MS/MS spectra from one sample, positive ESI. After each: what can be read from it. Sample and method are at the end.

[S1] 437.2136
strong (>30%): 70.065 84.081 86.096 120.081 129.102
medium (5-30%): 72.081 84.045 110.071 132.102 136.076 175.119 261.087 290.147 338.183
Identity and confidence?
[M+H]+ of C19H28N6O6; a weak lead is phenylalanylaspartylarginine, NC(N)=NCCCC(NC(=O)C(CC(=O)O)NC(=O)C(N)Cc1ccccc1)C(=O)O or something close to it. (p = 0.51). RT = 55 s.
Fragment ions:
  338.183 C15H24N5O4+ loss of C4H5NO2
  290.147 C10H20N5O5+
  261.087 C13H13N2O4+
  175.119 C6H15N4O2+
  136.076 C8H10NO+
  132.102 C6H14NO2+
  129.102 C6H13N2O+
  120.081 C8H10N+
  110.071 C5H8N3+
  86.096 C5H12N+
  84.081 C5H10N+
  84.045 C4H6NO+
  72.081 C4H10N+
  70.065 C4H8N+

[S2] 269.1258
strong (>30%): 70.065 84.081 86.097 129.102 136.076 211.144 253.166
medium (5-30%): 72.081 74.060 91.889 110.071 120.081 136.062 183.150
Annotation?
Small ions: 136.076 C8H10NO+, 136.062 C5H6N5+, 129.102 C6H13N2O+, 120.081 C8H10N+, 110.071 C5H8N3+, 86.097 C5H12N+, 84.081 C5H10N+, 74.060 C3H8NO+, 72.081 C4H10N+, 70.065 C4H8N+. Commonly read as 136.076 (tyrosine immonium), 120.081 (phenylalanine immonium), 110.071 (histidine immonium), though other structures fit. RT = 67 s

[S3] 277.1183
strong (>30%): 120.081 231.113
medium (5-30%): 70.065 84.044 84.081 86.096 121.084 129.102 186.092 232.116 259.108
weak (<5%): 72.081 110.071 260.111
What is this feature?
[M+H]+ of C14H16N2O4; a weak lead is 3-(5-benzyl-3,6-dioxopiperazin-2-yl)propanoic acid, O=C(O)CCC1NC(=O)C(Cc2ccccc2)NC1=O or something close to it. (p = 0.65). RT = 133 s.
Fragment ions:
  259.108 C14H15N2O3+ loss of H2O
  231.113 C13H15N2O2+ loss of CH2O2
  186.092 C12H12NO+ loss of C2H5NO3
  129.102 C6H13N2O+
  120.081 C8H10N+
  86.096 C5H12N+
  84.081 C5H10N+
  84.044 C4H6NO+
  70.065 C4H8N+
Possible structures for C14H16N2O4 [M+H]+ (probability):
  3-(5-benzyl-3,6-dioxopiperazin-2-yl)propanoic acid, O=C(O)CCC1NC(=O)C(Cc2ccccc2)NC1=O: 65%
  something else: 35%

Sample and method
Organism: Escherichia coli
Acquired on: Q Exactive
Study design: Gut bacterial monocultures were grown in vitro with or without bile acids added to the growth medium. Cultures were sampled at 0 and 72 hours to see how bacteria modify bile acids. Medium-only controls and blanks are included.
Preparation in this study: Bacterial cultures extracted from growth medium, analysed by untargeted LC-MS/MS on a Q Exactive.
Material: bacterial culture
Time: 0 h
Treatment: no bile acids (control)
Strain: G000008865 | Escherichia coli Nissle 1917
Data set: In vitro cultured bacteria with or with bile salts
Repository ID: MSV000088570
